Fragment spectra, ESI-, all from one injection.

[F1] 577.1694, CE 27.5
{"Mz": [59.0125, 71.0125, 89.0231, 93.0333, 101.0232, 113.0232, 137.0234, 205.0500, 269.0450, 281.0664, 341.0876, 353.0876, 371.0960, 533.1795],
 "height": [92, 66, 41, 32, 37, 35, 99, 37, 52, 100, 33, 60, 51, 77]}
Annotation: Neutral losses: CO2 to 533.1795. No confident formula. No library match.

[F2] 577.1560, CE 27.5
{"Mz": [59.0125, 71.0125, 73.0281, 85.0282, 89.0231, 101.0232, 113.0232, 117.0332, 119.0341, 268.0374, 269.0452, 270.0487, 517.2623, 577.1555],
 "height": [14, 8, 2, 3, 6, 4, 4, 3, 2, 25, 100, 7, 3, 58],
 "annotation": ["", "", "", "", "", "", "", "", "", "C15H8O5-•", "C15H9O5-", "", "", "C27H29O14- (precursor)"]}
Annotation: Best ion formula, uncertain: C27H29O14-. The call may need more than this one scan. Confidence 0.74.
Candidates for C27H30O14 [M-H]-, with the chance of each: 0.19 Rhoifolin, CC1OC(OC2C(Oc3cc(O)c4c(=O)cc(-c5ccc(O)cc5)oc4c3)OC(CO)C(O)C2O)C(O)C(O)C1O; 0.03 CC1OC(OC2C(Oc3ccc(-c4coc5cc(O)cc(O)c5c4=O)cc3)OC(CO)C(O)C2O)C(O)C(O)C1O; 0.78 none of these

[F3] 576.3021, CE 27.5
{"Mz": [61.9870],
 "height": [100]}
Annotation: Best ion formula, uncertain: C27H46NO12-.

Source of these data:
Source given for the study: Citrus trifoliata
Instrument: Q Exactive
Data set: Reference metabolome of Citrus trifoliata, several tissues, redundant spectra removed
